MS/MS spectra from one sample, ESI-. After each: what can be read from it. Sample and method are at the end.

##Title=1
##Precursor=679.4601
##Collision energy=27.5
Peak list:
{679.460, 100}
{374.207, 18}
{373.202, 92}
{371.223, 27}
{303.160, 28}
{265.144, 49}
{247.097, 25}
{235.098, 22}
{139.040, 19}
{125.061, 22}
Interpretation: Candidate ion formulas, none certain: C42H63O7- (score 0.45, explains 91%). By mass alone: 139.040 C7H7O3-, 125.061 C7H9O2-.

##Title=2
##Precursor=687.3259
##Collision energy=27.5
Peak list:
{687.324, 82} [C33H51O15- (precursor)]
{227.129, 15} [C12H19O4-]
{225.113, 15} [C12H17O4-]
{223.098, 13} [C12H15O4-]
{209.118, 100} [C12H17O3-]
{207.103, 12} [C12H15O3-]
{197.118, 32} [C11H17O3-]
{171.103, 24} [C9H15O3-]
{169.124, 14} [C10H17O2-]
{61.988, 20}
Interpretation: Best ion formula, uncertain: C33H51O15-.

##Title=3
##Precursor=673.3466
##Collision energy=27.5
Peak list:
{655.333, 13} [C33H51O13-]
{253.093, 18} [C9H17O8-]
{227.129, 62} [C12H19O4-]
{225.113, 25} [C12H17O4-]
{211.134, 88} [C12H19O3-]
{209.118, 100} [C12H17O3-]
{207.103, 38} [C12H15O3-]
{199.134, 21} [C11H19O3-]
{171.103, 17} [C9H15O3-]
{71.014, 59} [C3H3O2-]
Interpretation: Tentatively the lipid MGDG 24:4;O4 (C33H54O14, [M-H]-).

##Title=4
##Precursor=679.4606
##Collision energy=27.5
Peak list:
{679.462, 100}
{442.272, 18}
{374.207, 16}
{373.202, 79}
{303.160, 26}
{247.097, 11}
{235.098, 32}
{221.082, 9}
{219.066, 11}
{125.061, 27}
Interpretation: By mass alone: 125.061 C7H9O2-.

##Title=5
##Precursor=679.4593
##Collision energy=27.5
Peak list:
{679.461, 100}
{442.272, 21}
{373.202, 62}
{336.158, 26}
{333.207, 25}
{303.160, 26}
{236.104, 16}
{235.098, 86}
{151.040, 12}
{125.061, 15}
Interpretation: By mass alone: 125.061 C7H9O2-.

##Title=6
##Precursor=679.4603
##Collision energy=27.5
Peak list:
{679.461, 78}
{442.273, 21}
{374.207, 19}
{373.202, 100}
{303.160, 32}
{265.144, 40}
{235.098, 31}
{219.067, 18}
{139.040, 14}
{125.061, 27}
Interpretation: By mass alone: 139.040 C7H7O3-, 125.061 C7H9O2-.

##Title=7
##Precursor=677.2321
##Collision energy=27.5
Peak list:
{353.088, 21} [C16H17O9-]
{323.135, 34} [C13H23O9-]
{191.056, 100} [C7H11O6-]
{173.046, 8} [C7H9O5-]
{167.035, 9} [C8H7O4-]
{135.045, 7} [C8H7O2-]
{89.025, 9} [C3H5O3-]
{85.030, 8} [C4H5O2-]
{71.014, 10} [C3H3O2-]
{59.014, 13} [C2H3O2-]
Interpretation: Best ion formula, uncertain: C29H41O18-.

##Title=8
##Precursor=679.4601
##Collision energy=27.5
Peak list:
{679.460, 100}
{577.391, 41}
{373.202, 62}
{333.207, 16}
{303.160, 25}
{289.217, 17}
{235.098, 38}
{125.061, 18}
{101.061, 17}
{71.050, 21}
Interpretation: Candidate ion formulas, none certain: C42H63O7- (score 0.49, explains 92%). By mass alone: 125.061 C7H9O2-, 101.061 C5H9O2-, 71.050 C4H7O-.

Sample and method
Source given for the study: Hypericum longistylum
Mass spectrometer: Q Exactive
Project: Reference metabolome of Hypericum longistylum, several tissues, redundant spectra removed
